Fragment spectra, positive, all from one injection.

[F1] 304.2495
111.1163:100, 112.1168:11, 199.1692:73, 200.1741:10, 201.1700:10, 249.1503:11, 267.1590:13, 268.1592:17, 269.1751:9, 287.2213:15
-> Precursor loses NH3 to 287.2213. By mass alone: 111.1163 C8H15+. Ranked ion formulas (unconfirmed): C16H34NO4+ (score 0.19, explains 34%). It comes off at 196 s.

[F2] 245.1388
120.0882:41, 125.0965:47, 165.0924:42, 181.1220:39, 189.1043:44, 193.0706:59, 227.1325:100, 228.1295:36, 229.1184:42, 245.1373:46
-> Ion formula probably C12H21O5+. A better scan would help confirm this. Much of the strong signal is not assigned to this ion. It comes off at 187 s.

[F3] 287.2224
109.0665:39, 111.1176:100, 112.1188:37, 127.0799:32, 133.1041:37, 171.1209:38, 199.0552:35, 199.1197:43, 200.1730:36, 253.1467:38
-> Ion formula probably C16H31O4+. A better scan would help confirm this. Much of the strong signal is not assigned to this ion. It comes off at 189 s.

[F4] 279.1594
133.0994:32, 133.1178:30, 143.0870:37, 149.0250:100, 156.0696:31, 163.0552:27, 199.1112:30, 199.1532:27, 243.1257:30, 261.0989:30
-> Likely formula C16H22O4 ([M+H]+, ion C16H23O4+). Much of the strong signal is not assigned to this ion. It comes off at 184 s.

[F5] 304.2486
86.1023:9, 111.1166:100 "C8H15+", 112.1219:16, 129.0552:10 "C6H9O3+", 139.0871:11, 144.1115:9, 199.1694:74 "C12H23O2+", 222.1609:10, 235.0268:10, 283.1013:10
-> Ion formula probably C16H34NO4+. Confidence 0.66. It comes off at 189 s.
Structure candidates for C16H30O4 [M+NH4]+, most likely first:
  0.30 2,2,4-Trimethyl-1,3-pentadienol diisobutyrate, CC(C)C(=O)OCC(C)(C)C(OC(=O)C(C)C)C(C)C
  0.70 none of these

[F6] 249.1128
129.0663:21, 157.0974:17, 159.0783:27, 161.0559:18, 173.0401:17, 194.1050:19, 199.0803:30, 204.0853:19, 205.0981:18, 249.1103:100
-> Composition C14H17O4+; not identified further. A better scan would help confirm this. Much of the strong signal is not assigned to this ion. It comes off at 169 s.

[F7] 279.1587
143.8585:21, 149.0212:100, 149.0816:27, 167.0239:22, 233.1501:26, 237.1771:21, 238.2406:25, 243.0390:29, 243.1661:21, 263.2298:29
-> Ion formula probably C16H23O4+. A better scan would help confirm this. Much of the strong signal is not assigned to this ion. It comes off at 182 s.

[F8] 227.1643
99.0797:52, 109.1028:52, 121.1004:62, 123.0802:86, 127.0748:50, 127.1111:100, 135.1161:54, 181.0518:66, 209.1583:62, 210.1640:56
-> Composition C13H23O3+; not identified further. It comes off at 183 s.

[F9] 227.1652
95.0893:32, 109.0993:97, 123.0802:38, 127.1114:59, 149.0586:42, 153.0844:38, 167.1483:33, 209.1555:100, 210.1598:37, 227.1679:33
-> Composition C13H23O3+; not identified further. Much of the strong signal is not assigned to this ion. It comes off at 182 s.

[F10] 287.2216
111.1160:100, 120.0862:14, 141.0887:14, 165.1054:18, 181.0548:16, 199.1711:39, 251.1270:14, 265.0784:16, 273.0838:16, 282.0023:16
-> Ion formula probably C16H31O4+. Much of the strong signal is not assigned to this ion. It comes off at 176 s.

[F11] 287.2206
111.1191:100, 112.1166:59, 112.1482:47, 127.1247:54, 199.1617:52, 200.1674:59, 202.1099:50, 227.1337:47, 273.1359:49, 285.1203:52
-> Ion formula probably C16H31O4+. A better scan would help confirm this. Much of the strong signal is not assigned to this ion. It comes off at 185 s.

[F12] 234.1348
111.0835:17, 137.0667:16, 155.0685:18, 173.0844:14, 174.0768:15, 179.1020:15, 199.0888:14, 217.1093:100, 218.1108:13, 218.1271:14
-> Composition C10H20NO5+; not identified further. A better scan would help confirm this. Much of the strong signal is not assigned to this ion. It comes off at 171 s.

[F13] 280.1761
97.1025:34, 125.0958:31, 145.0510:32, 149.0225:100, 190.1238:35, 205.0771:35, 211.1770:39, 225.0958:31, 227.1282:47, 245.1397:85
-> Ion formula probably C12H26NO6+. A better scan would help confirm this. It comes off at 181 s.

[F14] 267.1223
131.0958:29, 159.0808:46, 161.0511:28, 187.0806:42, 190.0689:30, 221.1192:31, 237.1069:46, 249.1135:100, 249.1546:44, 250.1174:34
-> Ion formula probably C14H19O5+. Much of the strong signal is not assigned to this ion. It comes off at 179 s.

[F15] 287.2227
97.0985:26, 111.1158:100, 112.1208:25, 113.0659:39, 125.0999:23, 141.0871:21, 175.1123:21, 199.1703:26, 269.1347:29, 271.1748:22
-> Ion formula probably C16H31O4+. A better scan would help confirm this. Much of the strong signal is not assigned to this ion. It comes off at 188 s.

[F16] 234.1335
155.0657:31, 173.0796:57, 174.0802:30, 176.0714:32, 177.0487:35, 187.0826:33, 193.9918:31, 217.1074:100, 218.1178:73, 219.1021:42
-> Ion formula probably C10H20NO5+. Much of the strong signal is not assigned to this ion. It comes off at 173 s.

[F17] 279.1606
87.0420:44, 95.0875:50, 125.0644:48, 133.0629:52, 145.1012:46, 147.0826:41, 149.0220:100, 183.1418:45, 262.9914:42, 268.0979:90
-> Ion formula probably C16H23O4+. A better scan would help confirm this. Much of the strong signal is not assigned to this ion. It comes off at 195 s.

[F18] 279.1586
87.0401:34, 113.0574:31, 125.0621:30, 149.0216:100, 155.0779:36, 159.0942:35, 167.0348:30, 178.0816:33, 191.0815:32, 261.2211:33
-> Ion formula probably C16H23O4+. Much of the strong signal is not assigned to this ion. It comes off at 189 s.

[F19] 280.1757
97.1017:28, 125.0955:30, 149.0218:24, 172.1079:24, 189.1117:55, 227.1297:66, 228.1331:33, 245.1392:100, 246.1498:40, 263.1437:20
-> Ion formula probably C12H26NO6+. A better scan would help confirm this. It comes off at 187 s.

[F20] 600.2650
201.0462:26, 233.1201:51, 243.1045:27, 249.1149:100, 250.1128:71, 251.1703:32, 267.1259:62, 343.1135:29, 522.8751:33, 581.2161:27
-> Ion formula probably C28H42NO13+. Confidence 0.66. It comes off at 170 s.

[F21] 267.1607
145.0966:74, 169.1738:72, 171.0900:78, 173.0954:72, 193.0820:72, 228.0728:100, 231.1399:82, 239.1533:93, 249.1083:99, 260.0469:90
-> Precursor loses 2 H2O to 231.1399. It comes off at 176 s.

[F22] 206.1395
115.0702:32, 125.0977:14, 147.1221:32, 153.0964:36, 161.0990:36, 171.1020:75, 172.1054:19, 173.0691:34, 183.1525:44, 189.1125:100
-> Ion formula probably C9H20NO4+. It comes off at 194 s.

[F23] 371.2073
133.0998:100 "C10H13+", 135.0818:17, 137.0948:70 "C9H13O+", 149.1362:17, 166.0797:14, 191.1418:68 "C13H19O+", 192.1483:16, 209.1546:90 "C13H21O2+", 209.1938:15, 369.2120:21
-> Ion formula probably C19H31O7+. Confidence 0.89. It comes off at 187 s.

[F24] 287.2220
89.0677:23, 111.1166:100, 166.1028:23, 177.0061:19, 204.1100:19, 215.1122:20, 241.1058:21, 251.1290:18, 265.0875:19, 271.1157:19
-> Ion formula probably C16H31O4+. Much of the strong signal is not assigned to this ion. It comes off at 183 s.

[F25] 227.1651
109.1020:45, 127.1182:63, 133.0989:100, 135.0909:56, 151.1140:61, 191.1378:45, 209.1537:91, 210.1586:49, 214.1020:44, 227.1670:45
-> Ion formula probably C13H23O3+. A better scan would help confirm this. Much of the strong signal is not assigned to this ion. It comes off at 173 s.

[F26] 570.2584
167.0651:32, 181.0464:26, 181.0861:29 "C10H13O3+", 191.0747:32, 219.1059:39, 240.1317:31, 249.1138:28, 285.1083:50, 346.1098:32, 361.1688:100 "C13H29O11+"
-> Ion formula probably C27H40NO12+. A better scan would help confirm this. Confidence 0.73. It comes off at 180 s.

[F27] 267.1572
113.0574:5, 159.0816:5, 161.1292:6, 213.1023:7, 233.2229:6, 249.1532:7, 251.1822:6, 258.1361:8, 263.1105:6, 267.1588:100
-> Ion formula probably C15H23O4+. A better scan would help confirm this. It comes off at 185 s.

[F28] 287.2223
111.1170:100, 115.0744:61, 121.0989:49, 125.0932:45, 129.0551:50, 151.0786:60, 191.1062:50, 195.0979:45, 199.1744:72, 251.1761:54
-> Ion formula probably C16H31O4+. Much of the strong signal is not assigned to this ion. It comes off at 182 s.

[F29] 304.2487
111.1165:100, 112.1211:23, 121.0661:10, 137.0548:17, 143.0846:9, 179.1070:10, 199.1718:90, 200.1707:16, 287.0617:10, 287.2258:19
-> Ion formula probably C16H34NO4+. Much of the strong signal is not assigned to this ion. It comes off at 186 s.

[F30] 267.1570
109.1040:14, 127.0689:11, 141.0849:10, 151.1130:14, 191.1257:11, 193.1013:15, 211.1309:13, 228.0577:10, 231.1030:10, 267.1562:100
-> Ion formula probably C15H23O4+. A better scan would help confirm this. It comes off at 173 s.

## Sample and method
Sample origin: Homo sapiens
Acquired on: maXis
Study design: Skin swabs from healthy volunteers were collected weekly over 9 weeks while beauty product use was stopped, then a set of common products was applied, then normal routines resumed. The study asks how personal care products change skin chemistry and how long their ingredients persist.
Run details: treatment: no beauty products; method: C18 positive ESI, maXis Q-TOF; clinical group: healthy; time: week 3.5; material: skin swab, Foot
Title: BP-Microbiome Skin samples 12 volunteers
